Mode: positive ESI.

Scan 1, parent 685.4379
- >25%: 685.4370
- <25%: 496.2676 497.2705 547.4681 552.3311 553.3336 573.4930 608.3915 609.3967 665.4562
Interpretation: Tentative composition C42H63NaO4P+. This ion alone may not settle the call. Retention time: 510 s.

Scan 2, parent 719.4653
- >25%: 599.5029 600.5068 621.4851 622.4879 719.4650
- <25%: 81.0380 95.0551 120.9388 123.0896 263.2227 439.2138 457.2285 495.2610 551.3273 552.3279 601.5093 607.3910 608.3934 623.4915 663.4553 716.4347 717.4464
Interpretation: Tentative composition C39H69NaO8P+. Retention time: 510 s.
Peaks:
719.4650: C39H69NaO8P+ precursor
621.4851: C39H66NaO4+ (loss of H3PO4)
599.5029: C37H68NaO4+ (loss of C2HO4P)
263.2227: C14H31O4+

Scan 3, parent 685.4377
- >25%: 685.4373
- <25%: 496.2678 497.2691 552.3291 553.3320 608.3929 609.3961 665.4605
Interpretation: Tentative composition C42H63NaO4P+. This ion alone may not settle the call. Retention time: 511 s.

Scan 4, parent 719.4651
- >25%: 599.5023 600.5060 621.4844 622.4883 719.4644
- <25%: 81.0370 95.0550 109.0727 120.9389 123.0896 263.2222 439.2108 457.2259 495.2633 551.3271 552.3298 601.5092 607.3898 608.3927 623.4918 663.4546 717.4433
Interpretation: Tentative composition C39H69NaO8P+. Retention time: 512 s.
Peaks:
719.4644: C39H69NaO8P+ precursor
621.4844: C39H66NaO4+ (loss of H3PO4)
599.5023: C37H68NaO4+ (loss of C2HO4P)
263.2222: C14H31O4+

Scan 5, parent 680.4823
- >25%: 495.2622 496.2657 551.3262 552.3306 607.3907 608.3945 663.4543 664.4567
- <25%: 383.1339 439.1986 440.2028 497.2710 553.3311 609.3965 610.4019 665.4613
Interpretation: [M+NH4]+ of C42H63O4P, probably Tris(2,4-di-tert-butylphenyl)phosphate, CC(C)(C)c1ccc(OP(=O)(Oc2ccc(C(C)(C)C)cc2C(C)(C)C)Oc2ccc(C(C)(C)C)cc2C(C)(C)C)c(C(C)(C)C)c1. Retention time: 512 s.

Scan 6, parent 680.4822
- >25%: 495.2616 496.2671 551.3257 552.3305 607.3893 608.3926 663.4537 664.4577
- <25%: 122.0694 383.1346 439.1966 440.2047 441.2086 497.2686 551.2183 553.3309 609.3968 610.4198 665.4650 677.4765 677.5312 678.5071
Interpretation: [M+NH4]+ of C42H63O4P, probably Tris(2,4-di-tert-butylphenyl)phosphate, CC(C)(C)c1ccc(OP(=O)(Oc2ccc(C(C)(C)C)cc2C(C)(C)C)Oc2ccc(C(C)(C)C)cc2C(C)(C)C)c(C(C)(C)C)c1. Retention time: 513 s.

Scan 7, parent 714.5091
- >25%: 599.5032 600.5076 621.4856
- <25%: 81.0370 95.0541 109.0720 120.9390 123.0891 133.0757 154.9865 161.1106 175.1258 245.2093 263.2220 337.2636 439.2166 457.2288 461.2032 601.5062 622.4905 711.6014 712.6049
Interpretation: Tentative composition C39H73NO8P+. Likely class: Glycerophospholipids. This ion alone may not settle the call. Retention time: 517 s.
Peaks:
621.4856: C34H70O7P+ (loss of C5H3NO)
263.2220: C14H31O4+

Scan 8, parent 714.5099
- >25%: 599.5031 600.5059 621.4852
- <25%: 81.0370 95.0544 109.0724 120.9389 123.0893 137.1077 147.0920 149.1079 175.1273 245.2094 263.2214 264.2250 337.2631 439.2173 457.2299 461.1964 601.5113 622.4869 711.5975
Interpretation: Tentative composition C39H73NO8P+. Likely class: Glycerophospholipids. This ion alone may not settle the call. Retention time: 518 s.
Peaks:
621.4852: C34H70O7P+ (loss of C5H3NO)
263.2214: C14H31O4+

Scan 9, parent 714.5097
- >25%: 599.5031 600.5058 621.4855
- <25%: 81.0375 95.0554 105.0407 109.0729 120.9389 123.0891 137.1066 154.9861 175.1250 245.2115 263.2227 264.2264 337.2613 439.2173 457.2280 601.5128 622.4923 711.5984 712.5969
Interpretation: Tentative composition C39H73NO8P+. Likely class: Glycerophospholipids. This ion alone may not settle the call. Retention time: 520 s.
Peaks:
621.4855: C34H70O7P+ (loss of C5H3NO)
263.2227: C14H31O4+

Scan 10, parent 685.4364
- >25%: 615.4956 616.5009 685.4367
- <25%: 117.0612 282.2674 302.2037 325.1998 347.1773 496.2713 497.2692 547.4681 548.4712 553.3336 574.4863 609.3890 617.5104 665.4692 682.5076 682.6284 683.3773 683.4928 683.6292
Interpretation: Tentative composition C42H63NaO4P+. This ion alone may not settle the call. Some main peaks are unassigned, so the spectrum may be mixed. Retention time: 520 s.

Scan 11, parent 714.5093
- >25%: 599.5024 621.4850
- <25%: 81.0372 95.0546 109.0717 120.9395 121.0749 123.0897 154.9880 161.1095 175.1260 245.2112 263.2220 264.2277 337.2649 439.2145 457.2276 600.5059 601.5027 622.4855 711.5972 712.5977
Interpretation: Tentative composition C39H73NO8P+. Likely class: Glycerophospholipids. This ion alone may not settle the call. Retention time: 521 s.
Peaks:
621.4850: C34H70O7P+ (loss of C5H3NO)
263.2220: C14H31O4+

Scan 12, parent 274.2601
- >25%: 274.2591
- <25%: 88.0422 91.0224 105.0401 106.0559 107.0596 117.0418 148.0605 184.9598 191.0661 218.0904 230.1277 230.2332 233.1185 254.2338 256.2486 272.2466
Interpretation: Precursor loses H2O to 256.2486. Retention time: 526 s.

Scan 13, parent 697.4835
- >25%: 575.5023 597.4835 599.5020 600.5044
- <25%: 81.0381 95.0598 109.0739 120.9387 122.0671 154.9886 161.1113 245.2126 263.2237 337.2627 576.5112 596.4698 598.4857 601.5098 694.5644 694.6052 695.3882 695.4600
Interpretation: Likely formula C39H69O8P ([M+H]+, ion C39H70O8P+). Retention time: 540 s.

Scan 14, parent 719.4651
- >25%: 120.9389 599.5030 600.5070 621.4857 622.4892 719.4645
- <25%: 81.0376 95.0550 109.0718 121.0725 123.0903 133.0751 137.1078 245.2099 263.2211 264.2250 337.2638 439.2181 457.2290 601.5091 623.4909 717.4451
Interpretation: Tentatively the lipid PA 36:4 (C39H69O8P, [M+Na]+). Retention time: 544 s.
Peaks:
719.4645: C39H69NaO8P+ precursor
621.4857: C39H66NaO4+ (loss of H3PO4)
599.5030: C37H68NaO4+ (loss of C2HO4P)
263.2211: C14H31O4+

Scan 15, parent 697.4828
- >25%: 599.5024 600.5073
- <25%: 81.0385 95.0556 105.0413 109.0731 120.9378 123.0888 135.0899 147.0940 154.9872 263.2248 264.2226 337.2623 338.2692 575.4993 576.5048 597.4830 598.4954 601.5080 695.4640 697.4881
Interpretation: Likely formula C39H69O8P ([M+H]+, ion C39H70O8P+). Retention time: 544 s.

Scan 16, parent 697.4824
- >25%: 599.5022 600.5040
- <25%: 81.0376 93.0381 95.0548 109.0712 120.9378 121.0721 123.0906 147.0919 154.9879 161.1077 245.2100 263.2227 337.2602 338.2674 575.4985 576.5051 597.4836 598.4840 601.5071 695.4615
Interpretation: Likely formula C39H69O8P ([M+H]+, ion C39H70O8P+). Retention time: 546 s.

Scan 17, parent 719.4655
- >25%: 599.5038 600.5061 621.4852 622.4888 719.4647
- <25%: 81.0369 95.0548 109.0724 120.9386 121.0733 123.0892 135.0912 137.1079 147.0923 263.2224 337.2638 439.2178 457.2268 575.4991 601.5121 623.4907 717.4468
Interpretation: Tentatively the lipid PA 36:4 (C39H69O8P, [M+Na]+). Retention time: 547 s.
Peaks:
719.4647: C39H69NaO8P+ precursor
621.4852: C39H66NaO4+ (loss of H3PO4)
599.5038: C37H68NaO4+ (loss of C2HO4P)
263.2224: C14H31O4+

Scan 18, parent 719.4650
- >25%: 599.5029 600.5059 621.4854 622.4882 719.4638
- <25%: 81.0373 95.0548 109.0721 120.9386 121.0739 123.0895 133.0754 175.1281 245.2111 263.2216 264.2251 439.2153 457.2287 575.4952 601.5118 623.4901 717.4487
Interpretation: Tentatively the lipid PA 36:4 (C39H69O8P, [M+Na]+). Retention time: 549 s.
Peaks:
719.4638: C39H69NaO8P+ precursor
621.4854: C39H66NaO4+ (loss of H3PO4)
599.5029: C37H68NaO4+ (loss of C2HO4P)
263.2216: C14H31O4+

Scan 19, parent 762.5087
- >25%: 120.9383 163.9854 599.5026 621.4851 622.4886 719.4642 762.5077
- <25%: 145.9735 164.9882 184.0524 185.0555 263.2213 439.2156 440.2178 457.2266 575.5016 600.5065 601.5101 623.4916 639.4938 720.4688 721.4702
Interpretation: Probably PE 36:4, C41H74NO8P, as [M+Na]+. This ion alone may not settle the call. Retention time: 551 s.
Peaks:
762.5077: C41H74NNaO8P+ precursor
719.4642: C39H69NaO8P+ (loss of C2H5N)
621.4851: C39H66NaO4+ (loss of C2H8NO4P)
263.2213: C14H31O4+

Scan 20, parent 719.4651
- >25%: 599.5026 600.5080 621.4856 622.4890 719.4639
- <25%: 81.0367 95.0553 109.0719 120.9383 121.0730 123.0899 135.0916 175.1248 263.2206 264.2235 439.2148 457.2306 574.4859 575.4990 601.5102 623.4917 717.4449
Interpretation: Tentatively the lipid PA 36:4 (C39H69O8P, [M+Na]+). Retention time: 551 s.
Peaks:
719.4639: C39H69NaO8P+ precursor
621.4856: C39H66NaO4+ (loss of H3PO4)
599.5026: C37H68NaO4+ (loss of C2HO4P)
263.2206: C14H31O4+

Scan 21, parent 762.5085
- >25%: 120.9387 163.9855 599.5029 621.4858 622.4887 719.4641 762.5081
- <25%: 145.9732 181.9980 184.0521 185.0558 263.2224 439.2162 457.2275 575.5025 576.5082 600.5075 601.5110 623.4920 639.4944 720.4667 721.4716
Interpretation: Tentative composition C41H74NNaO8P+. This ion alone may not settle the call. Retention time: 552 s.

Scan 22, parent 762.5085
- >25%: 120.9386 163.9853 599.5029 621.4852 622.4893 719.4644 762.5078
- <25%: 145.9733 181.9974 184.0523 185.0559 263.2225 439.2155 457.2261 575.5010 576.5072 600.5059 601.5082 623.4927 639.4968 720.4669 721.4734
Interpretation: Tentative composition C43H73NO8P+. Retention time: 554 s.

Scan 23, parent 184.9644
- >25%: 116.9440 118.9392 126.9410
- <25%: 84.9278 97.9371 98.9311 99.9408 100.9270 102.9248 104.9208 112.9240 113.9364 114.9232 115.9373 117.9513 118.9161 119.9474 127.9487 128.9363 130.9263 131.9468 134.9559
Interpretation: Likely inorganic or metal-containing ion. Retention time: 564 s.

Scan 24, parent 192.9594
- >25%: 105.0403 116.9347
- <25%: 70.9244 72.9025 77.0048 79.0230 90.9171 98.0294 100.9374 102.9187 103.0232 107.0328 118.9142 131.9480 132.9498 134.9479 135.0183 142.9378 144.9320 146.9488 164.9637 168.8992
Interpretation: Likely inorganic or metal-containing ion. Retention time: 578 s.

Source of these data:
Sample origin: Clitocybe nuda
Mass spectrometer: impact HD
Sample: setting: wild collected, mushroom festival, rural; extract: methanol; material: mushroom fruiting body tissue
Title: Mount Pisgah Mushrooms 2019 Samples
Repository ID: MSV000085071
